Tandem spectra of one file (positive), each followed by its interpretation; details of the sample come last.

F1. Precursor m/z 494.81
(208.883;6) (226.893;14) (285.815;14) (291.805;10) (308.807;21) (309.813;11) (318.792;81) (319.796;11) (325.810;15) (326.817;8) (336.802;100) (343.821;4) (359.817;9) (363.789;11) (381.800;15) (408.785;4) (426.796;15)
Likely inorganic or metal-containing ion. tR 655 s.

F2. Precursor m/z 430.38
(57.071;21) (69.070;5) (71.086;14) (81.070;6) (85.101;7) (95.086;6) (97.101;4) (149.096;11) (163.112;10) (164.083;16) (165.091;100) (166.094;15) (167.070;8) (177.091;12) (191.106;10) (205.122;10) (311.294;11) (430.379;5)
By mass alone: 163.112 C11H15O+, 95.086 C7H11+, 85.101 C6H13+, 81.070 C6H9+, 71.086 C5H11+, 57.071 C4H9+. No formula scored well. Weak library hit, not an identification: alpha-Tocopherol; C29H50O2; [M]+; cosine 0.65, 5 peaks. tR 655 s.

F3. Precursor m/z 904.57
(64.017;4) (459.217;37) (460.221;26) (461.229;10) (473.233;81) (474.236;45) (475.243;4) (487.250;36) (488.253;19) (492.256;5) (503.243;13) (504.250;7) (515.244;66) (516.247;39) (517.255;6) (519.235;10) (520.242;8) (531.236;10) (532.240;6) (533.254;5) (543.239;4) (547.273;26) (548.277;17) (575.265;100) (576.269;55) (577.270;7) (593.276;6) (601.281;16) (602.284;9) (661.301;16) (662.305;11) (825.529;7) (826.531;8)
C55H75N4O7+; most likely C55H74N4O7 as [M+H]+. No structure assigned. Likely class: Tetrapyrroles and derivatives. The selected precursor is its M+1 isotope peak. tR 656 s.

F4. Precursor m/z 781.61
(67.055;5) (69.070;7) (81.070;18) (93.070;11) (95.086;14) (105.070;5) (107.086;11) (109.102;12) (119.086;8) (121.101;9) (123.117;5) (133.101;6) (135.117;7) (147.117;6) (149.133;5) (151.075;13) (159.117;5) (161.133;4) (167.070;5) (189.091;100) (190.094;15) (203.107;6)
By mass alone: 119.086 C9H11+, 109.102 C8H13+, 107.086 C8H11+, 95.086 C7H11+, 93.070 C7H9+, 81.070 C6H9+, 69.070 C5H9+. No formula scored well. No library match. tR 656 s.

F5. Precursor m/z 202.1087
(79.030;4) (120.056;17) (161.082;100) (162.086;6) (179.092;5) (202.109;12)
By mass alone: 161.082 C8H9N4+, 120.056 C6H6N3+. No formula scored well. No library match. tR 657 s.

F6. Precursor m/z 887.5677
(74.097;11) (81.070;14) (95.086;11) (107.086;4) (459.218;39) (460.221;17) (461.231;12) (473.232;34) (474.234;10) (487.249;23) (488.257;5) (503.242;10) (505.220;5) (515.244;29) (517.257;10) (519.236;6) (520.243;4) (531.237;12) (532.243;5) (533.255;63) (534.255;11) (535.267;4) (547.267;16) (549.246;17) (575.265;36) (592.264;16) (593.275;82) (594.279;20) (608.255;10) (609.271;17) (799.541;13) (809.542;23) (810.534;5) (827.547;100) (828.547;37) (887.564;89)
By mass alone: 95.086 C7H11+, 81.070 C6H9+, 74.097 C4H12N+. No formula scored well. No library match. tR 657 s.

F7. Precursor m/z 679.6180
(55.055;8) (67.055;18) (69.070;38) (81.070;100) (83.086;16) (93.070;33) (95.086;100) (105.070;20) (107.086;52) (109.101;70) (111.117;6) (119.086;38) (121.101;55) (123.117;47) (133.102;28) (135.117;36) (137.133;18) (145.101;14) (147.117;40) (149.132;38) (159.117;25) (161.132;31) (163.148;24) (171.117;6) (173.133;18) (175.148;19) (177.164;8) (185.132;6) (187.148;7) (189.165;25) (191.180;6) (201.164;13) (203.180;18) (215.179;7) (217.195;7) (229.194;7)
By mass alone: 173.133 C13H17+, 171.117 C13H15+, 163.148 C12H19+, 161.132 C12H17+, 159.117 C12H15+, 149.132 C11H17+, 145.101 C11H13+, 137.133 C10H17+, 119.086 C9H11+, 111.117 C8H15+, 109.101 C8H13+, 107.086 C8H11+, 105.070 C8H9+, 95.086 C7H11+, 93.070 C7H9+, 83.086 C6H11+, 81.070 C6H9+, 69.070 C5H9+, 67.055 C5H7+. No formula scored well. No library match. tR 658 s.

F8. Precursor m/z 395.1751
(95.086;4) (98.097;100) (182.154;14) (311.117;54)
By mass alone: 98.097 C6H12N+. No formula scored well. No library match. tR 658 s.

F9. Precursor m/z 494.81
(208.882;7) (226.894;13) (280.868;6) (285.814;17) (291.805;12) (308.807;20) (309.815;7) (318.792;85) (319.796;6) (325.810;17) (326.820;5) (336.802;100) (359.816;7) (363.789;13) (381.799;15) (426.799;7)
Likely inorganic or metal-containing ion. tR 659 s.

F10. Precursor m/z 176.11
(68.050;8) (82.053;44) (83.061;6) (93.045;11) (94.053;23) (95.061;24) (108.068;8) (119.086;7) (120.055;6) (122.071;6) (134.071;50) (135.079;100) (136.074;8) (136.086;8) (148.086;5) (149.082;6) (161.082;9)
No formula scored well. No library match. tR 659 s.

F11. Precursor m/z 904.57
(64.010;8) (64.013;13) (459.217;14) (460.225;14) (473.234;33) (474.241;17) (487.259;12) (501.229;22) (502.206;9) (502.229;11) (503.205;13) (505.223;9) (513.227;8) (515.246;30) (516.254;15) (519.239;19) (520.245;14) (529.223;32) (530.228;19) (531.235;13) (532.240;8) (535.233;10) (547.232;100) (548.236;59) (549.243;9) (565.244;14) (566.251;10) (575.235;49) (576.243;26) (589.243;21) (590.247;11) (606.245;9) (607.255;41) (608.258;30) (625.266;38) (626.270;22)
C55H75N4O7+; most likely C55H74N4O7 as [M+H]+. No structure assigned. Likely class: Tetrapyrroles and derivatives. The selected precursor is its M+1 isotope peak. tR 659 s.

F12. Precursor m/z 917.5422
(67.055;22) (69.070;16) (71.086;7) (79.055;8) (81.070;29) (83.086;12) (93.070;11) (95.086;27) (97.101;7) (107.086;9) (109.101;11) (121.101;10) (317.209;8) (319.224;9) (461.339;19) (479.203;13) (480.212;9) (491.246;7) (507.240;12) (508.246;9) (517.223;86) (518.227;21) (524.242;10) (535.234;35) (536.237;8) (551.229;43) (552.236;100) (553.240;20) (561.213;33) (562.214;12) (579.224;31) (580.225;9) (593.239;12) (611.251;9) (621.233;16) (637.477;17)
By mass alone: 109.101 C8H13+, 107.086 C8H11+, 97.101 C7H13+, 95.086 C7H11+, 93.070 C7H9+, 83.086 C6H11+, 81.070 C6H9+, 79.055 C6H7+, 71.086 C5H11+, 69.070 C5H9+, 67.055 C5H7+. No formula scored well. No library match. tR 660 s.

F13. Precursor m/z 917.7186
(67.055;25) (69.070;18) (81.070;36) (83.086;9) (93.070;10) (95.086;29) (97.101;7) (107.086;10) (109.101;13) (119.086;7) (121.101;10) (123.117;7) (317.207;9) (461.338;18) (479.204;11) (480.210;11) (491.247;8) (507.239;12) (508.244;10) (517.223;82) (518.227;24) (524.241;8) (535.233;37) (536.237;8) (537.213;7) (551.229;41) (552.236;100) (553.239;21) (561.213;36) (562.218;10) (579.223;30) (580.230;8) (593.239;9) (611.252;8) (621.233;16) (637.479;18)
By mass alone: 119.086 C9H11+, 109.101 C8H13+, 107.086 C8H11+, 97.101 C7H13+, 95.086 C7H11+, 93.070 C7H9+, 83.086 C6H11+, 81.070 C6H9+, 69.070 C5H9+, 67.055 C5H7+. No formula scored well. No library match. tR 660 s.

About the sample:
Source: Euphorbiaceae
Acquired on: Q-Exactive Plus
Preparation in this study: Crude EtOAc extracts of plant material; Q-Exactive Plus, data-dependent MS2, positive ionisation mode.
Setting: New Caledonia
Material: plant crude extract
Method: Q-Exactive Plus, ddMS2, positive mode
Extract: ethyl acetate
Project: New Caledonian Euphorbiaceae part1
Keywords: euphorbiaceae, new-caledonia
Repository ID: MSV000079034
